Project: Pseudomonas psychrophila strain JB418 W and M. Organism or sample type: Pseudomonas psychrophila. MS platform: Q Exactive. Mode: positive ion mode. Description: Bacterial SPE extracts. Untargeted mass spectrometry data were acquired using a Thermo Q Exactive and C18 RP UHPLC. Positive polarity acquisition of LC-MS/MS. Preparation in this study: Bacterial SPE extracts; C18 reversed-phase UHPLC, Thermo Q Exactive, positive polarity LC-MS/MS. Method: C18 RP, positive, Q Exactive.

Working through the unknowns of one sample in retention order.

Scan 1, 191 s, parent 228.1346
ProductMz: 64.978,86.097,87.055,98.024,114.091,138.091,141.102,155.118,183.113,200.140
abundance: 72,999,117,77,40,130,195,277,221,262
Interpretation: Best ion formula, uncertain: C10H18N3O3+. This spectrum alone may not be enough to confirm it.
Assigned peaks: m/z 86.097 C5H12N+; m/z 87.055 C3H7N2O+; m/z 98.024 C4H4NO2+; m/z 114.091 C6H12NO+; m/z 138.091 C8H12NO+ (C2H6N2O2 lost); m/z 141.102 C7H13N2O+ (C3H5NO2 lost); m/z 155.118 C8H15N2O+ (C2H3NO2 lost); m/z 183.113 C9H15N2O2+ (CH3NO lost); m/z 200.140 C9H18N3O2+ (CO lost)

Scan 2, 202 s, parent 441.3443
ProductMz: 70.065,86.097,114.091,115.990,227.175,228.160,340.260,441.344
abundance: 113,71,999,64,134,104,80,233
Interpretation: Best ion formula, uncertain: C23H45N4O4+.
Assigned peaks: m/z 70.065 C4H8N+; m/z 86.097 C5H12N+; m/z 114.091 C6H12NO+; m/z 227.175 C12H23N2O2+; m/z 228.160 C12H22NO3+; m/z 340.260 C18H34N3O3+; m/z 441.344 C23H45N4O4+ (precursor)

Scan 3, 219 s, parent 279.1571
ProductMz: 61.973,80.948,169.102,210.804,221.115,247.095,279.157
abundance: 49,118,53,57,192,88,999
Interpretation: Best ion formula, uncertain: C14H24NaO4+.

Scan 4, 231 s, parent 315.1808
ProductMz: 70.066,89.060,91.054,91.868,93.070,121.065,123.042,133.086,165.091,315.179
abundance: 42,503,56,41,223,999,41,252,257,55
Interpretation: Tentatively 2-[2-[2-[2-(2-phenoxyethoxy)ethoxy]ethoxy]ethoxy]ethanol, OCCOCCOCCOCCOCCOc1ccccc1 (C16H26O6, [M+H]+). Likely class: Phenol ethers.
Assigned peaks: m/z 89.060 C4H9O2+; m/z 91.054 C7H7+; m/z 93.070 C7H9+; m/z 121.065 C8H9O+; m/z 133.086 C6H13O3+; m/z 165.091 C10H13O2+; m/z 315.179 C16H27O6+ (precursor)
Chance of each structure for C16H26O6 [M+H]+: 2-[2-[2-[2-(2-phenoxyethoxy)ethoxy]ethoxy]ethoxy]ethanol, OCCOCCOCCOCCOCCOc1ccccc1, p=0.68; something else, p=0.32

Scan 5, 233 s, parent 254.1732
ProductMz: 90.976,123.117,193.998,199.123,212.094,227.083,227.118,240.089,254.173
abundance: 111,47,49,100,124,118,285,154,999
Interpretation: Ion formula C12H25NNaO3+; adduct and structure open. Another ion of the same compound would help confirm this.

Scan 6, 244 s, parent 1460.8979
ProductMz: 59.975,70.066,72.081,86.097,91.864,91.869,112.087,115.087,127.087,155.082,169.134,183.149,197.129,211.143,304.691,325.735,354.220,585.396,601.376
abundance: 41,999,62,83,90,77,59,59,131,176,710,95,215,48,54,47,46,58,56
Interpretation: Low-mass fragments fit 169.134 C9H17N2O+, 155.082 C7H11N2O2+, 127.087 C6H11N2O+, 115.087 C5H11N2O+, 112.087 C5H10N3+, 86.097 C5H12N+, 72.081 C4H10N+, 70.066 C4H8N+.

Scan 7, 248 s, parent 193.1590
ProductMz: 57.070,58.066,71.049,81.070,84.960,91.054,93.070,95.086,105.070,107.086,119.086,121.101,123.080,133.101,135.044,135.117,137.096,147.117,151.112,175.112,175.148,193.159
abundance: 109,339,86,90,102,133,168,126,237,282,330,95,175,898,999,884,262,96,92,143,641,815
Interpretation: C13H21O+; most likely C13H20O as [M+H]+. No structure assigned.
Assigned peaks: m/z 57.070 C4H9+; m/z 71.049 C4H7O+; m/z 81.070 C6H9+; m/z 91.054 C7H7+; m/z 93.070 C7H9+; m/z 95.086 C7H11+ (C6H10O lost); m/z 105.070 C8H9+ (C5H12O lost); m/z 107.086 C8H11+ (C5H10O lost); m/z 119.086 C9H11+ (C4H10O lost); m/z 121.101 C9H13+ (C4H8O lost); m/z 123.080 C8H11O+ (C5H10 lost); m/z 133.101 C10H13+ (C3H8O lost); m/z 135.117 C10H15+ (C3H6O lost); m/z 137.096 C9H13O+ (C4H8 lost); m/z 147.117 C11H15+ (C2H6O lost); m/z 151.112 C10H15O+ (C3H6 lost); m/z 175.148 C13H19+ (H2O lost); m/z 193.159 C13H21O+ (precursor)

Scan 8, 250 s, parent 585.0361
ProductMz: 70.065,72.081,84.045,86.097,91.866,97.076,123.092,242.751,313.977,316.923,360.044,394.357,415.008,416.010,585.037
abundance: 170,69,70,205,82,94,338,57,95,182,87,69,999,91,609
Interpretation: Low-mass fragments fit 123.092 C7H11N2+, 97.076 C5H9N2+, 86.097 C5H12N+, 84.045 C4H6NO+, 72.081 C4H10N+, 70.065 C4H8N+.

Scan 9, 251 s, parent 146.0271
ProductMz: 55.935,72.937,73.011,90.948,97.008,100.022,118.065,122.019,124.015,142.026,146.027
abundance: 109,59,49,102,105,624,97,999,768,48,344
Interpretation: Best ion formula, uncertain: C5H8NO2S+. Much of the strong signal is not assigned to this ion.

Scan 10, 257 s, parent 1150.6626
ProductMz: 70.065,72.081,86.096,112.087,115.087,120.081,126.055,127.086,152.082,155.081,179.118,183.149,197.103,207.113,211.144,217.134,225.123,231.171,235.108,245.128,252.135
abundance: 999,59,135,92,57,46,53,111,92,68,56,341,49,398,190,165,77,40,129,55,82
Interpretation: Best ion formula, uncertain: C56H88N13O13+.
Assigned peaks: m/z 70.065 C4H8N+; m/z 72.081 C4H10N+; m/z 86.096 C5H12N+; m/z 112.087 C5H10N3+; m/z 115.087 C5H11N2O+; m/z 120.081 C8H10N+; m/z 126.055 C6H8NO2+; m/z 127.086 C6H11N2O+; m/z 152.082 C7H10N3O+; m/z 155.081 C7H11N2O2+; m/z 179.118 C10H15N2O+; m/z 183.149 C10H19N2O+; m/z 207.113 C11H15N2O2+; m/z 211.144 C11H19N2O2+; m/z 217.134 C13H17N2O+; m/z 225.123 C11H17N2O3+; m/z 231.171 C11H23N2O3+; m/z 235.108 C12H15N2O3+; m/z 245.128 C14H17N2O2+; m/z 252.135 C12H18N3O3+

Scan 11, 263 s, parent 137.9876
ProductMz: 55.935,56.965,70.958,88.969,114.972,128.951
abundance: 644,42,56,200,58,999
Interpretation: Likely inorganic or metal-containing ion.

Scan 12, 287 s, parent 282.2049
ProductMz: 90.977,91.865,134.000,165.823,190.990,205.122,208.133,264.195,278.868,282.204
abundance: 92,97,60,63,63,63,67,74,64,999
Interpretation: Ion formula C14H29NNaO3+; adduct and structure open. Another ion of the same compound would help confirm this.

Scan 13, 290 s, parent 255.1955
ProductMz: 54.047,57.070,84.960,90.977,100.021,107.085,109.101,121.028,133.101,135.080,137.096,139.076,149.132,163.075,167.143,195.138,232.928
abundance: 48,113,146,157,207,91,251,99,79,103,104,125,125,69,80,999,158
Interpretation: C15H27O3+; most likely C15H26O3 as [M+H]+. No structure assigned.
Assigned peaks: m/z 57.070 C4H9+; m/z 107.085 C8H11+; m/z 109.101 C8H13+; m/z 133.101 C10H13+; m/z 135.080 C9H11O+; m/z 137.096 C9H13O+; m/z 139.076 C8H11O2+; m/z 149.132 C11H17+; m/z 167.143 C11H19O+ (C4H8O2 lost); m/z 195.138 C12H19O2+ (C3H8O lost)
Chance of each structure for C15H26O3 [M+H]+: Prohydrojasmon, CCCCCC1C(=O)CCC1CC(=O)OCCC, p=0.26; 4-hydroxybut-2-enyl undec-10-enoate, C=CCCCCCCCCC(=O)OCC=CCO, p=0.05; something else, p=0.69

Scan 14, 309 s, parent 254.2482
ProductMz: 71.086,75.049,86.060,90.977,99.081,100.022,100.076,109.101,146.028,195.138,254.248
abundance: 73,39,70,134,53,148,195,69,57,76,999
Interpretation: Best ion formula, uncertain: C16H32NO+.
Assigned peaks: m/z 71.086 C5H11+; m/z 86.060 C4H8NO+; m/z 99.081 C6H11O+; m/z 100.076 C5H10NO+; m/z 109.101 C8H13+; m/z 254.248 C16H32NO+ (precursor)

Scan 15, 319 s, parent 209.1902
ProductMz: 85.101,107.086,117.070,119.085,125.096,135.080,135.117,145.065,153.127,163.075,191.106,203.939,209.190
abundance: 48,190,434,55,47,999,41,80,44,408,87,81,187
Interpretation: Best ion formula, uncertain: C14H25O+. Much of the strong signal is not assigned to this ion.

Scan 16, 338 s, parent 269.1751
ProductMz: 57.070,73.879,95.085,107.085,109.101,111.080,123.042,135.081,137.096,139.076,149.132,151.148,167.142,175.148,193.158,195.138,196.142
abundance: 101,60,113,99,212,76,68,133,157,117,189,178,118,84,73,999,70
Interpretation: C15H25O4+; most likely C15H24O4 as [M+H]+. No structure assigned.
Assigned peaks: m/z 57.070 C4H9+; m/z 95.085 C7H11+; m/z 107.085 C8H11+; m/z 109.101 C8H13+; m/z 111.080 C7H11O+; m/z 135.081 C9H11O+; m/z 137.096 C9H13O+; m/z 139.076 C8H11O2+; m/z 149.132 C11H17+; m/z 151.148 C11H19+; m/z 167.142 C11H19O+; m/z 175.148 C13H19+ (C2H6O4 lost); m/z 193.158 C13H21O+ (C2H4O3 lost); m/z 195.138 C12H19O2+ (C3H6O2 lost)

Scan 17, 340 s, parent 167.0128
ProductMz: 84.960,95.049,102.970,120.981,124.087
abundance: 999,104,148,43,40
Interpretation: Likely calcium adduct ion: CaC5H7N2O2+.

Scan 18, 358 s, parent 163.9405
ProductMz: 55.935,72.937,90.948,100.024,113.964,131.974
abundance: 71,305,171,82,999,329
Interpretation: Likely inorganic or metal-containing ion.

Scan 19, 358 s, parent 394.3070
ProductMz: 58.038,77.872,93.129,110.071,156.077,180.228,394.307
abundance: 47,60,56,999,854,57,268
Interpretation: C22H40N3O3+; most likely C22H39N3O3 as [M+H]+. No structure assigned.
Assigned peaks: m/z 110.071 C5H8N3+; m/z 156.077 C6H10N3O2+; m/z 394.307 C22H40N3O3+ (precursor)
Chance of each structure for C22H39N3O3 [M+H]+: C16:0 N-Acyl Histidine, CCCCCCCCCCCCCCCC(=O)NC(Cc1cnc[nH]1)C(=O)O, p=0.30; something else, p=0.70

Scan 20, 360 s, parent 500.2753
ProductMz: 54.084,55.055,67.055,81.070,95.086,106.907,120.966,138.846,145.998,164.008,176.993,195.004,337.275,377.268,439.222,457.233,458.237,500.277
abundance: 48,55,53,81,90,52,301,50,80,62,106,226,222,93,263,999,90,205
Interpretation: A weak lead: LPE 18:2, C23H44NO7P, [M+Na]+.
Assigned peaks: m/z 55.055 C4H7+; m/z 67.055 C5H7+; m/z 81.070 C6H9+; m/z 95.086 C7H11+; m/z 145.998 C2H6NNaO3P+; m/z 164.008 C2H8NNaO4P+; m/z 176.993 C3H7NaO5P+; m/z 195.004 C3H9NaO6P+; m/z 337.275 C21H37O3+; m/z 439.222 C21H37NaO6P+ (C2H7NO lost); m/z 457.233 C21H39NaO7P+ (C2H5N lost); m/z 500.277 C23H44NNaO7P+ (precursor)

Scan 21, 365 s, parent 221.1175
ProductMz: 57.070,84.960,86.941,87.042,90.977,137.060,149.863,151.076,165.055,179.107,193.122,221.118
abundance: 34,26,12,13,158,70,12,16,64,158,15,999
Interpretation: Ion formula C13H17O3+; adduct and structure open.
Assigned peaks: m/z 57.070 C4H9+; m/z 137.060 C8H9O2+ (C5H8O lost); m/z 151.076 C9H11O2+ (C4H6O lost); m/z 165.055 C9H9O3+ (C4H8 lost); m/z 179.107 C11H15O2+ (C2H2O lost); m/z 193.122 C12H17O2+ (CO lost); m/z 221.118 C13H17O3+ (precursor)

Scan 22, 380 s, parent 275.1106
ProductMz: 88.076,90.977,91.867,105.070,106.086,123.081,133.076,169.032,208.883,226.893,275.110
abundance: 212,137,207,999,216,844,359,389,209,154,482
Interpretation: Low-mass fragments fit 133.076 C8H9N2+, 123.081 C8H11O+, 106.086 C4H12NO2+, 105.070 C8H9+, 88.076 C4H10NO+.
